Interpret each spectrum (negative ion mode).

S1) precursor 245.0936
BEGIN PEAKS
42.001 , 33
61.988 , 33
66.038 , 67
74.028 , 33
82.030 , 67 C4H4NO-
91.058 , 33
110.025 , 100 C5H4NO2-
END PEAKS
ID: Ion formula probably C13H13N2O3-. A better scan would help confirm this. The spectrum may be mixed. Observed at 156 s.

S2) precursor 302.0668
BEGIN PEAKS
74.024 , 7 C2H4NO2-
92.923 , 7
94.925 , 7
134.046 , 100
END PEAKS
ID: [M+Cl]- of C10H13N5O4, probably Adenosine, Nc1ncnc2c1ncn2C1OC(CO)C(O)C1O. Observed at 162 s.
Candidates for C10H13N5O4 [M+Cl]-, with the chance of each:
- Adenosine, Nc1ncnc2c1ncn2C1OC(CO)C(O)C1O (0.82)
- none of these (0.18)

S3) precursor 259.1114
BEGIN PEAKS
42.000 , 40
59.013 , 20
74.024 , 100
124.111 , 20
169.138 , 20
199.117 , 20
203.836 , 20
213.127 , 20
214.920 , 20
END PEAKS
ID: Small ions: 74.024 C2H4NO2-, 59.013 C2H3O2-. Candidate ion formulas, none certain: C11H19N2O3S- (53% of fragment height); C14H15N2O3- (44% of fragment height). Observed at 164 s.

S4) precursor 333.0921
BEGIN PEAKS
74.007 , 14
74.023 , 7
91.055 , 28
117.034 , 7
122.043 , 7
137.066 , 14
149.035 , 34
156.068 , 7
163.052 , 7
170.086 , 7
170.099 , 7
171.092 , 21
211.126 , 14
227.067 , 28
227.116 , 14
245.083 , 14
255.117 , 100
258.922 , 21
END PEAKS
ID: Composition C16H17N2O4S-; not identified further. A better scan would help confirm this. Some main peaks are unassigned, so the spectrum may be mixed. Observed at 164 s.

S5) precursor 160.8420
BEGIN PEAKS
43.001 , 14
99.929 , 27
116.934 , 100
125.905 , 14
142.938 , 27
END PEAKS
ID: Likely inorganic or metal-containing ion. A better scan would help confirm this. The spectrum may be mixed. Observed at 167 s.

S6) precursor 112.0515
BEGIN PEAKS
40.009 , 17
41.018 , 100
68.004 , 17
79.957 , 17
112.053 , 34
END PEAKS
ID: [M-H]- of C4H7N3O, probably Creatinine, CN1CC(=O)NC1=N. Some main peaks are unassigned, so the spectrum may be mixed. Observed at 164 s.

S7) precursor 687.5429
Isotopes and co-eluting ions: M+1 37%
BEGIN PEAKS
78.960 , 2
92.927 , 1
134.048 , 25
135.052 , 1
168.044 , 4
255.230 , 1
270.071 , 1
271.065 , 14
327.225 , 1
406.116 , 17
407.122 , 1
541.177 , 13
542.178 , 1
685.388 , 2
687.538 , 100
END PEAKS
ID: Ion formula probably C38H76N2O6P-. A better scan would help confirm this. Observed at 164 s.

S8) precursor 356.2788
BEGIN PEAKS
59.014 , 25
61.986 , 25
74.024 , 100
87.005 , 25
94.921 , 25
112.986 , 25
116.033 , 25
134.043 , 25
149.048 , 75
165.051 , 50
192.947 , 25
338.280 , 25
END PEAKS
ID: Small ions: 74.024 C2H4NO2-, 59.014 C2H3O2-. Observed at 158 s.

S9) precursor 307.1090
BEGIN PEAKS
61.990 , 25
74.022 , 50
85.008 , 25
91.054 , 25 C7H7-
94.926 , 25
98.027 , 25
109.038 , 25
113.025 , 25 C5H5O3-
123.009 , 25
129.031 , 25 C4H5N2O3-
147.033 , 25
147.046 , 50 C9H7O2-
189.058 , 100 C8H13O3S-
229.126 , 25
END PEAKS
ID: Ion formula probably C15H19N2O3S-. A better scan would help confirm this. Observed at 164 s.

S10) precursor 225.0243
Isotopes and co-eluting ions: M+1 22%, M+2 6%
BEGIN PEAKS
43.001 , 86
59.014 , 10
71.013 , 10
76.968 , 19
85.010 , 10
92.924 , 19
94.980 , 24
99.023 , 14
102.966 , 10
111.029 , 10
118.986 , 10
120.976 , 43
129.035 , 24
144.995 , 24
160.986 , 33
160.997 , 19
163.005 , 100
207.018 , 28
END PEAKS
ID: Small ions: 59.014 C2H3O2-. Observed at 166 s.

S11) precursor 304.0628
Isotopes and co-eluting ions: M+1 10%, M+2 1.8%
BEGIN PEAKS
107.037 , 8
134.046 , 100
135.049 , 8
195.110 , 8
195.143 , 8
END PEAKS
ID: Likely Adenosine, Nc1ncnc2c1ncn2C1OC(CO)C(O)C1O or a close isomer (C10H13N5O4, [M+Cl]-). The selected precursor is its M+2 isotope peak. Observed at 164 s.

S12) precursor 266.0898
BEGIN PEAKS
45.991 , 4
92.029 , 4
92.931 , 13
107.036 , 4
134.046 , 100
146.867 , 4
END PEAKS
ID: [M-H]- of C10H13N5O4, probably Adenosine, Nc1ncnc2c1ncn2C1OC(CO)C(O)C1O. Observed at 162 s.
Candidates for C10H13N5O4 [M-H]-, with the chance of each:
- Adenosine, Nc1ncnc2c1ncn2C1OC(CO)C(O)C1O (0.77)
- none of these (0.23)

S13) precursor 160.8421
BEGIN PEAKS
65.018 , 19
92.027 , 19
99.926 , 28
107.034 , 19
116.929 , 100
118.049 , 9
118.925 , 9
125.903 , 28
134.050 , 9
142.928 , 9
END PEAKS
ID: Likely inorganic or metal-containing ion. A better scan would help confirm this. Observed at 163 s.

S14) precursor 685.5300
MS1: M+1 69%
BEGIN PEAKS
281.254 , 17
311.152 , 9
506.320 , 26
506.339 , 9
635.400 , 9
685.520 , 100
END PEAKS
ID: Ion formula probably C38H74N2O6P-. A better scan would help confirm this. Observed at 162 s.

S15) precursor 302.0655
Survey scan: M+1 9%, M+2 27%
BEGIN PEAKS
74.022 , 6
94.925 , 6
110.025 , 11 C5H4NO2-
111.019 , 11 C4H3N2O2-
134.046 , 100
140.032 , 6
152.031 , 11
152.043 , 11
224.176 , 6
END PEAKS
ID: Likely Adenosine, Nc1ncnc2c1ncn2C1OC(CO)C(O)C1O or a close isomer (C10H13N5O4, [M+Cl]-). Observed at 163 s.
Candidates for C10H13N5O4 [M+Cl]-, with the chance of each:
- Adenosine, Nc1ncnc2c1ncn2C1OC(CO)C(O)C1O (0.29)
- none of these (0.71)

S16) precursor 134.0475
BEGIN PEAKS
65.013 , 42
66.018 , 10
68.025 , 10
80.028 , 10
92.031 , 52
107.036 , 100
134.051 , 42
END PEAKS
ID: Composition C5H4N5-; not identified further. Possibly formed in the source. Observed at 163 s.

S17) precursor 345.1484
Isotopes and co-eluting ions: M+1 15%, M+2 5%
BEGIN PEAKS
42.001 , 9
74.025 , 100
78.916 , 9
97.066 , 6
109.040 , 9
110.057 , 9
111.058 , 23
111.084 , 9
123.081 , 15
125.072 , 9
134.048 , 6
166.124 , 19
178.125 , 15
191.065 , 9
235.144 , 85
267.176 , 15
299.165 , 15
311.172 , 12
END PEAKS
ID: Small ions: 111.058 C5H7N2O-, 74.025 C2H4NO2-. Observed at 164 s.

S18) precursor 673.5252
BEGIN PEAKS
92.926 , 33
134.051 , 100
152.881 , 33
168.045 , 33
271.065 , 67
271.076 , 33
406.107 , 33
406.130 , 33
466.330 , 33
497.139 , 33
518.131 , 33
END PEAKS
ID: Composition C37H74N2O6P-; not identified further. A better scan would help confirm this. Observed at 165 s.

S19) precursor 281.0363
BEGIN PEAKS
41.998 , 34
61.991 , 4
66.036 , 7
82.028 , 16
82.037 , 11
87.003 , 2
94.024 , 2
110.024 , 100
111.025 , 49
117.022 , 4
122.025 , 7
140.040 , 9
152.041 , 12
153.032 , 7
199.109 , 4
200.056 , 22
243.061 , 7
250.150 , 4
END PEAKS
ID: Small ions: 66.036 C4H4N-. Candidate ion formulas, none certain: C8H14N2O5PS- (75% of fragment height). Observed at 161 s.

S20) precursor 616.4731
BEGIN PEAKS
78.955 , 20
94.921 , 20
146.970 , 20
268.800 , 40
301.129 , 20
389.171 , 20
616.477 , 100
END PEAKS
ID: Ion formula probably C34H67NO6P-. The spectrum may be mixed. Observed at 161 s.

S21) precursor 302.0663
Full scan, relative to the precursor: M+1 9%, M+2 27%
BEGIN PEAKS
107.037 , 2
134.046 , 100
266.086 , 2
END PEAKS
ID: [M+Cl]- of C10H13N5O4, probably Adenosine, Nc1ncnc2c1ncn2C1OC(CO)C(O)C1O. Observed at 167 s.
Candidates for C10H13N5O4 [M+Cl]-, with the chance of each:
- Adenosine, Nc1ncnc2c1ncn2C1OC(CO)C(O)C1O (0.82)
- none of these (0.18)

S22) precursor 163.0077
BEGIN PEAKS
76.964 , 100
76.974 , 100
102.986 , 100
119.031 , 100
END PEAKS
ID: Likely inorganic or metal-containing ion. Observed at 166 s.

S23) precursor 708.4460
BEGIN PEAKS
171.101 , 18 C9H15O3-
255.236 , 18
480.309 , 6 C23H47NO7P-
634.405 , 100 C32H61NO9P- (C3H6O2 lost)
635.382 , 6
635.407 , 6
648.415 , 18
END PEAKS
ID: Tentatively the lipid PC 25:1;O (C33H64NO9P, [M+CH3COO]-). Another ion of the same compound would help confirm this. Observed at 159 s.

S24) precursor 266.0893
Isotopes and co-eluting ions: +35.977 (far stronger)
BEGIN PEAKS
88.040 , 11 C3H6NO2-
88.048 , 8
91.054 , 8 C7H7-
92.023 , 4
92.924 , 11
107.036 , 8
134.045 , 100
147.046 , 8
164.071 , 4
END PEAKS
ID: [M-H]- of C10H13N5O4, probably Adenosine, Nc1ncnc2c1ncn2C1OC(CO)C(O)C1O. Observed at 166 s.
Candidates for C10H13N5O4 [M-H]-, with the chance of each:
- Adenosine, Nc1ncnc2c1ncn2C1OC(CO)C(O)C1O (0.75)
- none of these (0.25)

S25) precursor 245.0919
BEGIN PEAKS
41.998 , 67 CNO-
42.002 , 33
59.015 , 67 C2H3O2-
61.987 , 33
72.007 , 67
74.025 , 100 C2H4NO2-
91.051 , 33 C2H7N2O2-
92.931 , 33
97.035 , 33
147.041 , 67
164.071 , 33 C9H10NO2- (C4H3NO lost)
234.156 , 33
END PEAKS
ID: Ion formula probably C13H13N2O3-. A better scan would help confirm this. Observed at 161 s.

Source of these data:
Species: Homo sapiens
Instrument: ABI Sciex 6600 TripleTOF
Preparation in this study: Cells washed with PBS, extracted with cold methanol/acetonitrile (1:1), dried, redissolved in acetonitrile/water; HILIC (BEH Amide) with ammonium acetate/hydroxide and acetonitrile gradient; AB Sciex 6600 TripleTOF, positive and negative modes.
Material: Cultured cells
Genotype: wild type
Strain: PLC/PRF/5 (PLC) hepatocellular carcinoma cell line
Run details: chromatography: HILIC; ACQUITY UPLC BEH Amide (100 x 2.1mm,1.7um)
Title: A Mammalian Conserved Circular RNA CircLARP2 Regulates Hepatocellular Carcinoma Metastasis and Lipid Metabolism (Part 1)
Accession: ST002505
